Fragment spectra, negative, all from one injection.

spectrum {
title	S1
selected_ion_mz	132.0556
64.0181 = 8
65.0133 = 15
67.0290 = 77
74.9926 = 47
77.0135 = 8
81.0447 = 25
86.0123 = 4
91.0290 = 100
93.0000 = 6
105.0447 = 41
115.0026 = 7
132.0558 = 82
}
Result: Mass differences fit HCN to 105.0447. Fragments with one fitting formula: 105.0447 C6H5N2-, 91.0290 C5H3N2-, 64.0181 C4H2N-. Formula: undetermined. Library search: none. It comes off at 13.2 min. Collision energy 35.

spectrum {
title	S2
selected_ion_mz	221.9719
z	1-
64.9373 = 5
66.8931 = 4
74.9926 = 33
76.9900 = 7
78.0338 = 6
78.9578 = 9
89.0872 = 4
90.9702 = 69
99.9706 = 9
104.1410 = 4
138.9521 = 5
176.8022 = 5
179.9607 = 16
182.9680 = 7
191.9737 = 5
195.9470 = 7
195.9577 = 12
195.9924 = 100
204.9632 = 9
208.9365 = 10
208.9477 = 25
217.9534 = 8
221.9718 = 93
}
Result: Reads as inorganic or metal-containing ion. Estimated probability 0.65. It comes off at 13.3 min. Collision energy 35.

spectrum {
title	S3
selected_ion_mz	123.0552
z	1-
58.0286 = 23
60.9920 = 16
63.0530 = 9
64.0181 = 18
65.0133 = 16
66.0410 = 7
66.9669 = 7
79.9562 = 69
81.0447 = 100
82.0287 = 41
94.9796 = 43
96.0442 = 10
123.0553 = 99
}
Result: C6H7N2O-; most likely C6H8N2O as [M-H]-. No structure assigned. Estimated probability 0.85. It comes off at 13.2 min. Collision energy 35.
Peaks:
- 123.0553 C6H7N2O- (precursor)
- 96.0442 C5H6NO- (loss of HCN)
- 82.0287 C4H4NO- (loss of C2H3N)
- 81.0447 C4H5N2- (loss of C2H2O)
- 65.0133 C3HN2- (loss of C3H6O)
- 64.0181 C4H2N- (loss of C2H5NO)
- 58.0286 C2H4NO- (loss of C4H3N)

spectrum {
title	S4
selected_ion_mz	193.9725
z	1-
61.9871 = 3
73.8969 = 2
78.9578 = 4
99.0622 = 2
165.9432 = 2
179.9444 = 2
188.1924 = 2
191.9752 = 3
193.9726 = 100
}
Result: Reads as inorganic or metal-containing ion. Estimated probability 0.65. It comes off at 13.3 min. Collision energy 35.

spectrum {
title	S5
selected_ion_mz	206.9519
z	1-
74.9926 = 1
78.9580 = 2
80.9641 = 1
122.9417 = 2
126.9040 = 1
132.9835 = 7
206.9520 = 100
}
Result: Reads as inorganic or metal-containing ion. Estimated probability 0.80. It comes off at 13.2 min. Collision energy 35.

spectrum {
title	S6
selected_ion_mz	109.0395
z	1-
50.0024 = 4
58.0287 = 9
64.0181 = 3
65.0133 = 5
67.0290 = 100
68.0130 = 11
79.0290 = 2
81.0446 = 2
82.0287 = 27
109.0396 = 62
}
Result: Mass differences fit HCN to 82.0287, C2H2O to 67.0290. Fragments with one fitting formula: 82.0287 C4H4NO-, 68.0130 C3H2NO-, 67.0290 C3H3N2-. Formula: undetermined. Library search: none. It comes off at 13.3 min. Collision energy 35.

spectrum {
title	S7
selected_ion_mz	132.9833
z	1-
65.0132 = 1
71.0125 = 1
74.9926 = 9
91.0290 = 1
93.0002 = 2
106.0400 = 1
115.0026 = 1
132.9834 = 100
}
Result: Fragments with one fitting formula: 71.0125 C3H3O2-. Formula: undetermined. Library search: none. It comes off at 13.1 min. Collision energy 35.

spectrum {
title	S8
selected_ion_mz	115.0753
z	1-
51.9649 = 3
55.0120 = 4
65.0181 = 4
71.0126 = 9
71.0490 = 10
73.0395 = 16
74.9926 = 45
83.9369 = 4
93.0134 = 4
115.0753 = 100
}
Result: Fragments with one fitting formula: 73.0395 C2H5N2O-, 71.0126 C3H3O2-. Formula: undetermined. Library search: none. It comes off at 13.2 min. Collision energy 35.

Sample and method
MS platform: Q Exactive
Preparation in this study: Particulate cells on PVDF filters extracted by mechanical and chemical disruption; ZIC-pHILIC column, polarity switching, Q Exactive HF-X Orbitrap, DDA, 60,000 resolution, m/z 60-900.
Run type: standard
Method: HILIC negative mode DDA
Material: standard mix of compounds in water
Sample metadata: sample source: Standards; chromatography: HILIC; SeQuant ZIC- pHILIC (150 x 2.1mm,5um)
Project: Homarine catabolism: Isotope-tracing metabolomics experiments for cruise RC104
